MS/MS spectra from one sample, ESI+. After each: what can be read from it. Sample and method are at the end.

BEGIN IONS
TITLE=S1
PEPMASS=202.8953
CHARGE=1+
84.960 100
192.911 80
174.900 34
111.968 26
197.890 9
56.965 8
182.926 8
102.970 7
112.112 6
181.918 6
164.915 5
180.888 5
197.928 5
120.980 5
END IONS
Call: Likely inorganic or metal-containing ion. Observed at 12.1 min.

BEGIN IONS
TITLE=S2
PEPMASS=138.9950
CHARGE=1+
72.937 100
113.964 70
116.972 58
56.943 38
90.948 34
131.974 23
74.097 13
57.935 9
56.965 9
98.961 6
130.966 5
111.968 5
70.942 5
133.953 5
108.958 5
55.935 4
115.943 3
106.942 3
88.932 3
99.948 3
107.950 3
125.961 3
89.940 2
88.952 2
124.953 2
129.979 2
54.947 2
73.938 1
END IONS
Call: Likely inorganic or metal-containing ion. Observed at 12.1 min.

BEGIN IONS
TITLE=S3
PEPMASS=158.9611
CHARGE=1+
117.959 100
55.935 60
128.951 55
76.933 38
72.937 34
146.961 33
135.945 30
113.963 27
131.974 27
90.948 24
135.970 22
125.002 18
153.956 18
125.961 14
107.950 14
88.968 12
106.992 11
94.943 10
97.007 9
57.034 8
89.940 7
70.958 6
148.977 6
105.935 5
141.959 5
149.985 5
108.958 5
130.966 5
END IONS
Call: Likely inorganic or metal-containing ion. Observed at 12.0 min.

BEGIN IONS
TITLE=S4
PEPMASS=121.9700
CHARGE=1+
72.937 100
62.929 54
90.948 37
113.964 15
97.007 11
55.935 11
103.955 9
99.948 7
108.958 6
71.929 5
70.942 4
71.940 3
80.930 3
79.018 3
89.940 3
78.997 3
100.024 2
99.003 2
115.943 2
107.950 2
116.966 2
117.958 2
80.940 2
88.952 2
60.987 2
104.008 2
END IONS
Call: Likely inorganic or metal-containing ion. Observed at 12.1 min.

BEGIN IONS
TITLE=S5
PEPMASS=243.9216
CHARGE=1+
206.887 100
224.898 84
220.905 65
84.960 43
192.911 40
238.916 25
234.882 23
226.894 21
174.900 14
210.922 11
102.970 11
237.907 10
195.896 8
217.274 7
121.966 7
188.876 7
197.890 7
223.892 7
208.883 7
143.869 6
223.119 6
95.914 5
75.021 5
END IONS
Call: Likely inorganic or metal-containing ion. Observed at 12.1 min.

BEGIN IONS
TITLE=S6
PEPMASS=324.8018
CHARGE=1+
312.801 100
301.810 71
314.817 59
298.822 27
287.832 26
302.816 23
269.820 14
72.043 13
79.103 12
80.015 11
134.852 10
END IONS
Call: Likely inorganic or metal-containing ion. Observed at 12.1 min.

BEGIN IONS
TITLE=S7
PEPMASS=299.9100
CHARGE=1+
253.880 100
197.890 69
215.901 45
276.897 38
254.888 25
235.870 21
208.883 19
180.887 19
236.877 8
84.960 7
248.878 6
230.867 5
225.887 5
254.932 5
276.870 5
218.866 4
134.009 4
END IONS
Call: Likely inorganic or metal-containing ion. Observed at 12.0 min.

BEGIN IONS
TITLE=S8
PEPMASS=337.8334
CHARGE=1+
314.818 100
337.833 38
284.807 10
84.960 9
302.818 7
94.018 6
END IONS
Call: Likely inorganic or metal-containing ion. A better scan would help confirm this. Observed at 12.2 min.

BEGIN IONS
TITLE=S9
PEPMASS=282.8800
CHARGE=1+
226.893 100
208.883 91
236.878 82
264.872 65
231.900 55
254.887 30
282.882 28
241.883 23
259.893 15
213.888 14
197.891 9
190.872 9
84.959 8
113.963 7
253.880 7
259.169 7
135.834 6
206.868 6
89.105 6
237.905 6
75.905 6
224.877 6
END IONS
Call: Likely inorganic or metal-containing ion. Observed at 12.1 min.

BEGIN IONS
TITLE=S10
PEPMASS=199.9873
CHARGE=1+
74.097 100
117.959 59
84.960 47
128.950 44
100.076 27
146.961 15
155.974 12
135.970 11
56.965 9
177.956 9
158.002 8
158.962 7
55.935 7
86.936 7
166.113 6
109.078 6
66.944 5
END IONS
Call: Likely inorganic or metal-containing ion. Observed at 12.0 min.

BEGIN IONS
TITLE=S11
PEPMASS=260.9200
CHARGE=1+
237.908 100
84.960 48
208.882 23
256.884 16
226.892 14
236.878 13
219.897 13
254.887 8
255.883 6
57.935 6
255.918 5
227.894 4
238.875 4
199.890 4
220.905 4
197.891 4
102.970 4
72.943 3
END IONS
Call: Likely inorganic or metal-containing ion. Observed at 12.0 min.

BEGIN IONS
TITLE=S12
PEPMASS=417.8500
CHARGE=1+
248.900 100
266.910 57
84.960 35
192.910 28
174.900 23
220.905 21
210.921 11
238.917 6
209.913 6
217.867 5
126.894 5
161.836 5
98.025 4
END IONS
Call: Likely inorganic or metal-containing ion. Observed at 12.0 min.

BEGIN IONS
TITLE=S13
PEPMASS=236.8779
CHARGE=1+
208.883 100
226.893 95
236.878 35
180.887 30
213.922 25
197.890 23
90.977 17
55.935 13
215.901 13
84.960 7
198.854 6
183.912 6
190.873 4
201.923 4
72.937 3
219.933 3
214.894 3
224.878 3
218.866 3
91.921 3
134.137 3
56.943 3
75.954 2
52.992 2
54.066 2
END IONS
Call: Likely inorganic or metal-containing ion. Observed at 12.1 min.

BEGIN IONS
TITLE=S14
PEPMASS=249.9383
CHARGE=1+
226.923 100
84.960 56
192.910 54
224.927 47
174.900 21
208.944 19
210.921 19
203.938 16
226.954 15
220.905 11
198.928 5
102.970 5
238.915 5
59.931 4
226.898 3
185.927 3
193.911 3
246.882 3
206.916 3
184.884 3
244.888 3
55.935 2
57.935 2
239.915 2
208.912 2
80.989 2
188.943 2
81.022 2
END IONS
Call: Likely inorganic or metal-containing ion. Observed at 12.1 min.

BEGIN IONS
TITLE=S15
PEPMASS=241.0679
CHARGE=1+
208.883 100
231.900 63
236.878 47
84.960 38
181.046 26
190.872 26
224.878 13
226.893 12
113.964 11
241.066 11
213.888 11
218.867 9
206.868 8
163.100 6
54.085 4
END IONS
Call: Composition C9H14NaO6+; not identified further. Some main peaks are unassigned, so the spectrum may be mixed. Observed at 12.0 min.

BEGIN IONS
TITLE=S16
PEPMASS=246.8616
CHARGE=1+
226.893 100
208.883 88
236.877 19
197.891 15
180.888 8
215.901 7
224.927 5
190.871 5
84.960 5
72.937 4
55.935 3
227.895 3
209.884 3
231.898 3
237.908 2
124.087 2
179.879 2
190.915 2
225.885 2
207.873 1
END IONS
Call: Likely inorganic or metal-containing ion. Observed at 12.1 min.

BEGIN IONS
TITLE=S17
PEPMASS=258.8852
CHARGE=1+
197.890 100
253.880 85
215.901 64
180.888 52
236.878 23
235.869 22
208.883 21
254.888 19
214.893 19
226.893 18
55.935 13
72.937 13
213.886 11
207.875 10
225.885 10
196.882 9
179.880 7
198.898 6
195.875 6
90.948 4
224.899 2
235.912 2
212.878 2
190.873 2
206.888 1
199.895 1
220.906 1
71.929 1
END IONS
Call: Likely inorganic or metal-containing ion. Observed at 12.1 min.

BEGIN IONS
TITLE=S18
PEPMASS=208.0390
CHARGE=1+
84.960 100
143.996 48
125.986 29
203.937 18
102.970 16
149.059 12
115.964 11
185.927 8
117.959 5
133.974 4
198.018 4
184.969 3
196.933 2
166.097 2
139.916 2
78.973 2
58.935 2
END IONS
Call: Probably not a sample metabolite as such: calcium adduct ion, CaC7H10N3O2+. Observed at 12.0 min.

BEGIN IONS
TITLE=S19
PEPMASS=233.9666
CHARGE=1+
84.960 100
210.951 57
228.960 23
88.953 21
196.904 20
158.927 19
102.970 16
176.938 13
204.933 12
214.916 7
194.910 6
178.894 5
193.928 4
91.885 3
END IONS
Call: Likely inorganic or metal-containing ion. Observed at 12.0 min.

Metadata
Source: Mus musculus
Acquired on: Q Exactive
Preparation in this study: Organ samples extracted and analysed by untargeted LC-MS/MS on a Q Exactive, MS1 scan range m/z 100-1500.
Sample: sex: female; material: lung
Study: ABX 3D Mouse Plates 22-28
